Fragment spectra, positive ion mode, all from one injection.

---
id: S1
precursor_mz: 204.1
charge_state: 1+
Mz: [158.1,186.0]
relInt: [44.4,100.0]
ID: Tentative composition C8H14NO5+. This scan alone may not settle the call. Eluted at 16.9 min. Energy setting: 35.

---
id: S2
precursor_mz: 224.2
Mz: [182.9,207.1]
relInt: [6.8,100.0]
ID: Tentative composition C10H26NO4+. This ion alone may not settle the call. Eluted at 25.1 min. Energy setting: 35.

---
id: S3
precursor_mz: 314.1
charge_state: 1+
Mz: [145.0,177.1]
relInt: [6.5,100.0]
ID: Tentative composition C18H20NO4+. This scan alone may not settle the call. Eluted at 25.6 min. Energy setting: 35.

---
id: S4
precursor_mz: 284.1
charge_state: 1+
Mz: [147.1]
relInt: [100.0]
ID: Likely siloxane background ion. This scan alone may not settle the call. Eluted at 25.8 min. Energy setting: 35.

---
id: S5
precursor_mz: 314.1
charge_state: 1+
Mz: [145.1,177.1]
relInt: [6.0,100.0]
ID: Tentative composition C18H20NO4+. This scan alone may not settle the call. Eluted at 25.6 min. Energy setting: 35.

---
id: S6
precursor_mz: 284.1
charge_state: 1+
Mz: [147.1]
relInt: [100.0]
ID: Tentative composition C17H18NO3+. Eluted at 25.2 min. Energy setting: 35.

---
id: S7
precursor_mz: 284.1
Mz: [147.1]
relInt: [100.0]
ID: Likely siloxane background ion. This scan alone may not settle the call. Eluted at 25.9 min. Energy setting: 35.

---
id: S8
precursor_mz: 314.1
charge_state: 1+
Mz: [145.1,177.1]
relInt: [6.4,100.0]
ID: Tentative composition C18H20NO4+. This scan alone may not settle the call. Eluted at 26.1 min. Energy setting: 35.

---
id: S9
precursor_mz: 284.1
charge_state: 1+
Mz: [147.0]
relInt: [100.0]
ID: Tentative composition C17H18NO3+. This scan alone may not settle the call. Eluted at 25.1 min. Energy setting: 35.

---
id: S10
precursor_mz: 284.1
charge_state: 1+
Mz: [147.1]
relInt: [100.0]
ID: Tentative composition C17H18NO3+. This scan alone may not settle the call. Eluted at 25.1 min. Energy setting: 35.

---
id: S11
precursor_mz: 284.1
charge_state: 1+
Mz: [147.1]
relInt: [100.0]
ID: Tentative composition C17H18NO3+. This scan alone may not settle the call. Eluted at 25.1 min. Energy setting: 35.

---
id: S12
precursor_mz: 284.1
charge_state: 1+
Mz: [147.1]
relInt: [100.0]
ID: Likely siloxane background ion. This scan alone may not settle the call. Eluted at 25.8 min. Energy setting: 35.

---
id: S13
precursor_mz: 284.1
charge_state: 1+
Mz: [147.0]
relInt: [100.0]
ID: Likely siloxane background ion. This scan alone may not settle the call. Eluted at 25.8 min. Energy setting: 35.

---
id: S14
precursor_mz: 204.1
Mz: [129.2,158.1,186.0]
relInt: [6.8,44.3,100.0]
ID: Tentative composition C8H14NO5+. This scan alone may not settle the call. Eluted at 16.9 min. Energy setting: 35.

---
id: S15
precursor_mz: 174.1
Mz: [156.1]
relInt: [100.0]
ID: Tentative composition C9H20NO2+. This scan alone may not settle the call. Eluted at 17.1 min. Energy setting: 35.

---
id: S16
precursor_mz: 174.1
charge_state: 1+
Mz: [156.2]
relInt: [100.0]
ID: Tentative composition C9H20NO2+. This scan alone may not settle the call. Eluted at 17.1 min. Energy setting: 35.

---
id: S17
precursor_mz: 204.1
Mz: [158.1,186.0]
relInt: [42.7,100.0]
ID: Tentative composition C8H14NO5+. This scan alone may not settle the call. Eluted at 16.9 min. Energy setting: 35.

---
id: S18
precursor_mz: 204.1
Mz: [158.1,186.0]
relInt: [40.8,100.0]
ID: Tentative composition C8H14NO5+. This scan alone may not settle the call. Eluted at 16.9 min. Energy setting: 35.

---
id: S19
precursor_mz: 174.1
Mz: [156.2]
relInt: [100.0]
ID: Tentative composition C9H20NO2+. Eluted at 17.1 min. Energy setting: 35.

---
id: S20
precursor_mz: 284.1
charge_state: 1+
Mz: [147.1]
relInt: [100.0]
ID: Tentative composition C17H18NO3+. This scan alone may not settle the call. Eluted at 25.2 min. Energy setting: 35.

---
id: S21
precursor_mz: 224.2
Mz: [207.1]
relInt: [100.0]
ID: Tentative composition C10H26NO4+. This ion alone may not settle the call. Eluted at 25.1 min. Energy setting: 35.

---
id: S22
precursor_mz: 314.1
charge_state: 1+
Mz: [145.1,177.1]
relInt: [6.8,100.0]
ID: Tentatively feruloyltyramine, COc1cc(C=CC(=O)NCCc2ccc(O)cc2)ccc1O or a related isomer (C18H19NO4, [M+H]+). Eluted at 25.5 min. Energy setting: 35.
Candidates for C18H19NO4 [M+H]+, with the chance of each: feruloyltyramine, COc1cc(C=CC(=O)NCCc2ccc(O)cc2)ccc1O (0.26); COc1ccc(C=CC(=O)NCCc2ccc(O)cc2)cc1O (0.06); something else (0.68)

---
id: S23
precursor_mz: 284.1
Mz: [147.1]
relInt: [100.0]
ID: Likely siloxane background ion. This scan alone may not settle the call. Eluted at 25.9 min. Energy setting: 35.

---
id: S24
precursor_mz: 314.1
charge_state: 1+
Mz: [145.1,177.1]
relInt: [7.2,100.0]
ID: Tentative composition C18H20NO4+. This scan alone may not settle the call. Eluted at 25.6 min. Energy setting: 35.

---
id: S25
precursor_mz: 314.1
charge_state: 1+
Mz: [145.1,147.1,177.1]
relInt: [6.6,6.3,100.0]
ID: Tentative composition C18H20NO4+. This scan alone may not settle the call. Eluted at 25.5 min. Energy setting: 35.

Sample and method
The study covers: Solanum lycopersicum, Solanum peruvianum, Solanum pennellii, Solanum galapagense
Mass spectrometer: LTQ-FT (Thermo Fisher Scientific)
This injection: cultivar: LA3858; organism: Solanum peruvianum; tissue: fruit
Project: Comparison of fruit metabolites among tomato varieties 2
